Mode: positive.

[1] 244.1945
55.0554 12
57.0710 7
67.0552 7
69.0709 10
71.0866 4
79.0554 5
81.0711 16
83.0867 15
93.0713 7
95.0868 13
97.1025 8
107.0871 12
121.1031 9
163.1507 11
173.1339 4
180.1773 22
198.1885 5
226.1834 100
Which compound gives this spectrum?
Mass differences fit H2O to 226.1834, CH2O2 + H2O to 180.1773. Formula: undetermined. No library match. Eluted at 5.4 min.

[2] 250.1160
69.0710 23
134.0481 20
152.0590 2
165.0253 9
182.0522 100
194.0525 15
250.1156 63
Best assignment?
Mass differences fit C4H8 to 194.0525, C5H8 to 182.0522. Formula: undetermined. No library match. Eluted at 5.4 min.

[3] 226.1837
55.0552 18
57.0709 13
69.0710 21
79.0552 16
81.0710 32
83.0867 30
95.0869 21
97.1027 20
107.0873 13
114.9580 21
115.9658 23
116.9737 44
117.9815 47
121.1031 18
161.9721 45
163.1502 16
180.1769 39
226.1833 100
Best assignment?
Mass differences fit CH2O2 to 180.1769. Formula: undetermined. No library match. Eluted at 5.4 min.

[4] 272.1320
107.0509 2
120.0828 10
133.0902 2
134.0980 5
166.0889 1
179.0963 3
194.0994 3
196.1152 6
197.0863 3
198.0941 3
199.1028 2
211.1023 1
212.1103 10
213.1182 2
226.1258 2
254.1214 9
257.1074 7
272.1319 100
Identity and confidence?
Mass differences fit H2O to 254.1214, CH2O2 to 226.1258, C2H4O2 to 212.1103. Formula: undetermined. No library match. Eluted at 5.5 min.

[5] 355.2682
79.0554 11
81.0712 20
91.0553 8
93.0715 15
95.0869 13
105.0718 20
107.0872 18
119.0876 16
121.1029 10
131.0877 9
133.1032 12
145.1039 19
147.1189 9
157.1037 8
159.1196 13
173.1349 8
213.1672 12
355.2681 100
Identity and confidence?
Formula: undetermined. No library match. Eluted at 5.5 min.

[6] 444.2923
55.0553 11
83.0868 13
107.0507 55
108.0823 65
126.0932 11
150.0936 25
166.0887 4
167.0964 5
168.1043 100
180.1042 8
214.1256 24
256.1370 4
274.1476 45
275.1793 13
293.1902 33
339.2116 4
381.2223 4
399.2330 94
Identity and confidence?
Tentative composition C21H43NNaO7+. This ion alone may not settle the call. Much of the strong signal is not assigned to this ion. Eluted at 5.6 min.

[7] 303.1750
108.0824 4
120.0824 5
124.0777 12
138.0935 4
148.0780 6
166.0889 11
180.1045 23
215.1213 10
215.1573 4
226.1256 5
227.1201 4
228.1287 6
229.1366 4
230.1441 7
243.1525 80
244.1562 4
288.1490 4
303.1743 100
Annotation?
Mass differences fit C2H4O2 to 243.1525. Tentative formulas, best first: C14H27N2O3S+, score 0.44. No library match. Eluted at 5.6 min.

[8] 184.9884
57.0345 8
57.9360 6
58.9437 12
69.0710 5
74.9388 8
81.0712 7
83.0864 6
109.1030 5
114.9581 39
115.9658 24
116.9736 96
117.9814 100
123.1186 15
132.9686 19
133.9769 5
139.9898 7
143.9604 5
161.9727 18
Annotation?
Likely inorganic or metal-containing ion. This scan alone may not settle the call. Estimated probability 0.78. Eluted at 5.7 min.

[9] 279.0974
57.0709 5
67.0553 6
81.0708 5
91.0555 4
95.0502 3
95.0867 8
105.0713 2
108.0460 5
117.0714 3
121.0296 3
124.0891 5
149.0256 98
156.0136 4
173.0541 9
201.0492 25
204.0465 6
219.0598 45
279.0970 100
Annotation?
Tentative composition C13H15N2O5+. The call may need more than this one scan. Estimated probability 0.71. Eluted at 5.8 min.

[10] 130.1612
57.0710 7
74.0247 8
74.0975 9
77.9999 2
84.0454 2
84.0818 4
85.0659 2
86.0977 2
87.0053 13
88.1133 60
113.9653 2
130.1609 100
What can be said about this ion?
Mass differences fit C3H6 to 88.1133, C4H8 to 74.0975. Formula: undetermined. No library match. Eluted at 5.8 min.

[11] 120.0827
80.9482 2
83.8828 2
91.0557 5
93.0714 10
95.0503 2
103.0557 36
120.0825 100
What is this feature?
Mass differences fit NH3 to 103.0557, HCN to 93.0714. Formula: undetermined. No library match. Eluted at 5.9 min.

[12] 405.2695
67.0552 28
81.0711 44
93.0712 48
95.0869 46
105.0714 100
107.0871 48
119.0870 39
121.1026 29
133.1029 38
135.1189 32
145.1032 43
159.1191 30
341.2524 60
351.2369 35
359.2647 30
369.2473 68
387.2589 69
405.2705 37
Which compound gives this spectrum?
Mass differences fit H2O to 387.2589, 2 H2O to 369.2473, 3 H2O to 351.2369, CH2O2 + H2O to 341.2524. Formula: undetermined. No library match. Eluted at 5.9 min.

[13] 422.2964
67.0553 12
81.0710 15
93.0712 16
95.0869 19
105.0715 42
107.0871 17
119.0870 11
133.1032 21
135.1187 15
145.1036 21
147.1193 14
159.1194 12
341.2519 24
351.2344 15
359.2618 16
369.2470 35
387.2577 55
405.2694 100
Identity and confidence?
Mass differences fit NH3 to 405.2694, H2O + NH3 to 387.2577. Formula: undetermined. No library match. Eluted at 5.9 min.

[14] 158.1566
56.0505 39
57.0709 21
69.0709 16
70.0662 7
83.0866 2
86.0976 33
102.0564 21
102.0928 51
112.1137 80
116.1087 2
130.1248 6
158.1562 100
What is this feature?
Mass differences fit C2H6O to 112.1137, C4H8 to 102.0928. Formula: undetermined. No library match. Eluted at 5.9 min.

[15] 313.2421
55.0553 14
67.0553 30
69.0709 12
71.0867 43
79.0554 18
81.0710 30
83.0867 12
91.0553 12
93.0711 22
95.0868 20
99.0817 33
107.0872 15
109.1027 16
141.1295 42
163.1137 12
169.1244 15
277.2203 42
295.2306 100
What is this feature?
Mass differences fit H2O to 295.2306, 2 H2O to 277.2203. Formula: undetermined. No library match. Eluted at 5.9 min.

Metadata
Species: Mus musculus
Mass spectrometer: Q Exactive
Study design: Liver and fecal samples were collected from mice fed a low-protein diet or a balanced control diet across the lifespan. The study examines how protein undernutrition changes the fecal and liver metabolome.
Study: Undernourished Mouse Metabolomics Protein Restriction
